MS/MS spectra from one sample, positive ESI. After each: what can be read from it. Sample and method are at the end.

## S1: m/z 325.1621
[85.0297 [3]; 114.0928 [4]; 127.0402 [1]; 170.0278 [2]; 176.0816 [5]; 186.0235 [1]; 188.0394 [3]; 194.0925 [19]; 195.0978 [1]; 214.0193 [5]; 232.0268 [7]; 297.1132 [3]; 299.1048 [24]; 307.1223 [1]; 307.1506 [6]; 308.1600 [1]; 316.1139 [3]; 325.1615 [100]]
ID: Best ion formula, uncertain: C15H26NaO6+. The call may need more than this one scan. It comes off at 67 s.

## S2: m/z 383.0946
[85.0297 [2]; 103.0403 [1]; 127.0408 [2]; 140.0699 [2]; 181.0517 [2]; 185.0420 [20] "C6H10NaO5+"; 186.0478 [2]; 221.0418 [14] "C9H10NaO5+"; 222.0486 [2]; 383.0945 [100] "C15H20NaO10+ (precursor)"]
ID: [M+Na]+ of C15H20O10; probably Benzoic acid + 1O, 2MeO, O-Hex, COc1cc(C(=O)OC2OC(CO)C(O)C(O)C2O)cc(OC)c1O or a near isomer. It comes off at 64 s.
Structure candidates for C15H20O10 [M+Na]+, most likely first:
  0.13 Benzoic acid + 1O, 2MeO, O-Hex, COc1cc(C(=O)OC2OC(CO)C(O)C(O)C2O)cc(OC)c1O
  0.04 Glucosyringic acid, COc1cc(C(=O)O)cc(OC)c1OC1OC(CO)C(O)C(O)C1O
  0.83 not listed

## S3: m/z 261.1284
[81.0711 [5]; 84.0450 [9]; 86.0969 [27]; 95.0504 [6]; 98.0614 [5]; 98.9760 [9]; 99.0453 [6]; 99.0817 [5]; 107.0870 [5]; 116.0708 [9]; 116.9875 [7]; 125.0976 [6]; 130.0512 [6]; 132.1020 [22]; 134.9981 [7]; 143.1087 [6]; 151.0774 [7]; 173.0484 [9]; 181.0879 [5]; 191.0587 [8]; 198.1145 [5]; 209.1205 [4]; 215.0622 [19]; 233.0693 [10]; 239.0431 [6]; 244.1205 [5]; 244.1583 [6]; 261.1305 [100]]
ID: Fragments with one fitting formula: 132.1020 C6H14NO2+, 116.0708 C5H10NO2+, 86.0969 C5H12N+, 84.0450 C4H6NO+. It comes off at 70 s.

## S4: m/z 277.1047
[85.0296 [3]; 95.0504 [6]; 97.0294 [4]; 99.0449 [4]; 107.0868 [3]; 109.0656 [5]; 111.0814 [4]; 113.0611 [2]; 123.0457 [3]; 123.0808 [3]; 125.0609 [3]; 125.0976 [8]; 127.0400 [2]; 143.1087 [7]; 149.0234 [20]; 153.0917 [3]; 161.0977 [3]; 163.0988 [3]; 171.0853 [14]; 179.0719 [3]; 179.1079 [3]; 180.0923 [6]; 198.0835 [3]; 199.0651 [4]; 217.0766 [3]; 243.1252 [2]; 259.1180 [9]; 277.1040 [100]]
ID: Best ion formula, uncertain: C13H18NaO5+. This scan alone may not settle the call. It comes off at 60 s.

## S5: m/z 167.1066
[79.0548 [27] "C6H7+"; 81.0705 [44] "C6H9+"; 84.9602 [50]; 85.0653 [40] "C5H9O+"; 91.0547 [21] "C7H7+"; 93.0703 [30] "C7H9+"; 95.0496 [22] "C6H7O+"; 95.0860 [36] "C7H11+"; 97.0653 [34] "C6H9O+"; 105.0702 [20] "C8H9+"; 107.0859 [53] "C8H11+"; 109.0651 [100] "C7H9O+"; 111.0443 [27] "C6H7O2+"; 111.0808 [22] "C7H11O+"; 116.9663 [14]; 121.0650 [29] "C8H9O+"; 121.1014 [24]; 123.0805 [51]; 125.0598 [90] "C7H9O2+"; 125.0961 [27]; 131.0855 [18] "C10H11+"; 139.0754 [14] "C8H11O2+"; 141.0545 [32]; 149.0597 [65]; 149.0960 [25]; 151.0754 [28] "C9H11O2+"; 161.0484 [16]; 167.1065 [39] "C10H15O2+ (precursor)"]
ID: Ion C10H15O2+, likely [M+H]+ of C10H14O2; structure open. It comes off at 65 s.

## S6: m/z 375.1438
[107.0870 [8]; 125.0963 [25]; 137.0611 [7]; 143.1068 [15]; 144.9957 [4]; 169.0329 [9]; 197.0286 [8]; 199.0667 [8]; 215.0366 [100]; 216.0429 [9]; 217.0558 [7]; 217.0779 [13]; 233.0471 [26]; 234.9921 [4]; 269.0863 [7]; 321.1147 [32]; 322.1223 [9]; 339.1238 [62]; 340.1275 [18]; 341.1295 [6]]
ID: Mass differences fit 2 H2O to 339.1238. Fragments with one fitting formula: 143.1068 C8H15O2+. It comes off at 61 s.

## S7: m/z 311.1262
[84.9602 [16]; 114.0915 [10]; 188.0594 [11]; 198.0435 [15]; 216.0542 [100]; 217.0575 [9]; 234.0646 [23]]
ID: Fragments with one fitting formula: 114.0915 C6H12NO+. Candidate ion formulas, none certain: C14H20ClN4O2+ (score 0.08, explains 62%). It comes off at 66 s.

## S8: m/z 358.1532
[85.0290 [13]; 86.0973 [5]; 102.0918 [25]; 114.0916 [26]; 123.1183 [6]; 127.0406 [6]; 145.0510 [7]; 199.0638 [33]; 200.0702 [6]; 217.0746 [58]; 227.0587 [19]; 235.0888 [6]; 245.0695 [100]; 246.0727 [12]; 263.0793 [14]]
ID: Fragments with one fitting formula: 145.0510 C7H5N4+, 114.0916 C6H12NO+, 102.0918 C5H12NO+, 85.0290 C4H5O2+. It comes off at 65 s.

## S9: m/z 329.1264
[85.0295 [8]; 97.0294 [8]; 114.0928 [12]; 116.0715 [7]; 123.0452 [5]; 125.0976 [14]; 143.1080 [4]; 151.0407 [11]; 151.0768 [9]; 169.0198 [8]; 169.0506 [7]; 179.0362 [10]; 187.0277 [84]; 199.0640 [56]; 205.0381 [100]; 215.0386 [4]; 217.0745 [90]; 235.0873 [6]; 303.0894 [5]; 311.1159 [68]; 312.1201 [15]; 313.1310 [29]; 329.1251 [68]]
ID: Mass differences fit H2O to 311.1159. Fragments with one fitting formula: 116.0715 C5H10NO2+. It comes off at 62 s.

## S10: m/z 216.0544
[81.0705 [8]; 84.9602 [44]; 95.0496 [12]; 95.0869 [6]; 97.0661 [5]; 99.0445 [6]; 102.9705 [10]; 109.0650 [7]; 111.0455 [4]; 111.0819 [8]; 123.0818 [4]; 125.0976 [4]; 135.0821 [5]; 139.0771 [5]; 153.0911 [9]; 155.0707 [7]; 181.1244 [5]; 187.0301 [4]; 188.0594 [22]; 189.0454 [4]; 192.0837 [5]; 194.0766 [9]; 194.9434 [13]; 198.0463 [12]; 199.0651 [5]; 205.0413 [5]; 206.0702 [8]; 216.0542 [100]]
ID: Mass differences fit CO to 188.0594. Fragments with one fitting formula: 155.0707 C8H11O3+, 109.0650 C7H9O+, 99.0445 C5H7O2+, 95.0496 C6H7O+, 81.0705 C6H9+. It comes off at 66 s.

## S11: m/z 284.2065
[89.0602 [63] "C4H9O2+"; 133.0860 [58]; 134.0893 [5]; 151.0965 [5] "C6H15O4+"; 177.1123 [8]; 195.1226 [4] "C8H19O5+"; 239.1487 [100] "C10H23O6+"; 240.1520 [15]]
ID: Tentatively 3,6,9,12,15-Pentaoxaheptadecan-1-ol, CCOCCOCCOCCOCCOCCO (C12H26O6, [M+NH4]+). Likely class: Organooxygen compounds. It comes off at 63 s.
Structure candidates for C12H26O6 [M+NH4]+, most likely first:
  0.54 3,6,9,12,15-Pentaoxaheptadecan-1-ol, CCOCCOCCOCCOCCOCCO
  0.46 not listed

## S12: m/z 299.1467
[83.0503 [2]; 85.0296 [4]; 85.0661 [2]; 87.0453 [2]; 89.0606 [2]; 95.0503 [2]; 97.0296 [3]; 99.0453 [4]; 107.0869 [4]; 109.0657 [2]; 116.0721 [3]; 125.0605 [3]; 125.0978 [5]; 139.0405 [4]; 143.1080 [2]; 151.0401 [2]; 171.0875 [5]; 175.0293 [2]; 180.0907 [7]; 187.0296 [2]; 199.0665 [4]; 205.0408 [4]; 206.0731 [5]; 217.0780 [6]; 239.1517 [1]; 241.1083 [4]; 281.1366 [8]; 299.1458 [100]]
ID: Mass differences fit H2O to 281.1366. Fragments with one fitting formula: 171.0875 C6H11N4O2+, 109.0657 C7H9O+. It comes off at 60 s.

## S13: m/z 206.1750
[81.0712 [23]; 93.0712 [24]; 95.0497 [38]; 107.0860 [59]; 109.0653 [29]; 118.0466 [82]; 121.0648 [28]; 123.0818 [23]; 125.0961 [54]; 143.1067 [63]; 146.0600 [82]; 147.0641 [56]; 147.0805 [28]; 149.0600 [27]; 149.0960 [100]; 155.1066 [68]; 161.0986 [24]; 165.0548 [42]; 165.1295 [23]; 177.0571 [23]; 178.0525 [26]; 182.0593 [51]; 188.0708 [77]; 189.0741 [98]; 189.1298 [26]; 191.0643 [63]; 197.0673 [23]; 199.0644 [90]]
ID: Best ion formula, uncertain: C10H24NO3+. Much of the strong signal is not assigned to this ion. It comes off at 61 s.

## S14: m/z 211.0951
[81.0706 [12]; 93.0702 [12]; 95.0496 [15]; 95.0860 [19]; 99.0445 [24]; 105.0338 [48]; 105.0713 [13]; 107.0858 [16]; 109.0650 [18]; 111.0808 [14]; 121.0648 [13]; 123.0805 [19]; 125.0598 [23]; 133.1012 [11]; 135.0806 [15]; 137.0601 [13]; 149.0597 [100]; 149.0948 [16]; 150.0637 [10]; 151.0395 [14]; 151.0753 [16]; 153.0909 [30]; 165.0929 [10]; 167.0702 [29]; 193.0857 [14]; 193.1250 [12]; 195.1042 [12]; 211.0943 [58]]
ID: Mass differences fit H2O to 193.0857, C2H4O2 to 151.0753. Fragments with one fitting formula: 125.0598 C7H9O2+, 111.0808 C7H11O+, 109.0650 C7H9O+, 107.0858 C8H11+, 99.0445 C5H7O2+, 95.0860 C7H11+, 95.0496 C6H7O+, 93.0702 C7H9+, 81.0706 C6H9+. It comes off at 72 s.

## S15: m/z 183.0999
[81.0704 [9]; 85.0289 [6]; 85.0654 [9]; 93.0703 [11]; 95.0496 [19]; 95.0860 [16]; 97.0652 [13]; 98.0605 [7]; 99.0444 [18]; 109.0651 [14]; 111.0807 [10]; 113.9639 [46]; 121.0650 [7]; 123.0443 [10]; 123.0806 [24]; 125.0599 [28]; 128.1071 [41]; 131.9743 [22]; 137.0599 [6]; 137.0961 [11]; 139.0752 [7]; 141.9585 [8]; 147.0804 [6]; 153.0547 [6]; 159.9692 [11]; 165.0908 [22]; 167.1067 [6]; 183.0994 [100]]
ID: Mass differences fit H2O to 165.0908. Fragments with one fitting formula: 153.0547 C8H9O3+, 137.0961 C9H13O+, 125.0599 C7H9O2+, 123.0443 C7H7O2+, 121.0650 C8H9O+, 111.0807 C7H11O+, 109.0651 C7H9O+, 85.0654 C5H9O+. It comes off at 68 s.

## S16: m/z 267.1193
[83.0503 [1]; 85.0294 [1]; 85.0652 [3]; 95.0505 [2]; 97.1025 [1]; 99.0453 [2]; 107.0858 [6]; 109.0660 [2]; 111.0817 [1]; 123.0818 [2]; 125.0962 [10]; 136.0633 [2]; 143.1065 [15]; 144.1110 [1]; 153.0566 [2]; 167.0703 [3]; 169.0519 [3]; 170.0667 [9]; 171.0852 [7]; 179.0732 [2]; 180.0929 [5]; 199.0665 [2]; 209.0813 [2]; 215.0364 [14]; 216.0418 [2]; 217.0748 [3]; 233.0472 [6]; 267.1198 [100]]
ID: Best ion formula, uncertain: C12H20NaO5+. This scan alone may not settle the call. It comes off at 61 s.

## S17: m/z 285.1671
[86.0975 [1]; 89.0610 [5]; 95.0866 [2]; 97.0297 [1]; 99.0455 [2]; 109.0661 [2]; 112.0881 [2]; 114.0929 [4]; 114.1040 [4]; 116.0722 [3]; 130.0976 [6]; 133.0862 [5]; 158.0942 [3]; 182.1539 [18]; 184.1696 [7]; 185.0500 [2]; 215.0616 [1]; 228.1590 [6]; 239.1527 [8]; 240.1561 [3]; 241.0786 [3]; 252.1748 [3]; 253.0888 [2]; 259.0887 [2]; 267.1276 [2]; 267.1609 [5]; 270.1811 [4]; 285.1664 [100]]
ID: Fragments with one fitting formula: 130.0976 C5H12N3O+. It comes off at 67 s.

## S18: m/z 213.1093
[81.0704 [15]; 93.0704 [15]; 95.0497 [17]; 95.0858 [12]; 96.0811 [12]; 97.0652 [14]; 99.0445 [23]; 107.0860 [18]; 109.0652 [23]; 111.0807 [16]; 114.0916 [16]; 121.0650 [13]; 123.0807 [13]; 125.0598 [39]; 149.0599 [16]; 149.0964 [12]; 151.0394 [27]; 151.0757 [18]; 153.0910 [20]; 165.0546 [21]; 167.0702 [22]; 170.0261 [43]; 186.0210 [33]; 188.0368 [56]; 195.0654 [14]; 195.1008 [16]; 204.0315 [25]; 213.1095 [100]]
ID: Best ion formula, uncertain: C9H18NaO4+. It comes off at 67 s.

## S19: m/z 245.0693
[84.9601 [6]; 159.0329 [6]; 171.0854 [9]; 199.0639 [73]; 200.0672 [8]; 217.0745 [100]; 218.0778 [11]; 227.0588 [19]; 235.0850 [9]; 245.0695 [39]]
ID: Reads as metal adduct ion. It comes off at 62 s.

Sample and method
Source given for the study: environmental samples
Instrument: Q-Exactive
Preparation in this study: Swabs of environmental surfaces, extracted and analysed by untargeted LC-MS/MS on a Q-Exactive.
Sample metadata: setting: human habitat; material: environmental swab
Data set: MS Human Habitat Group 2
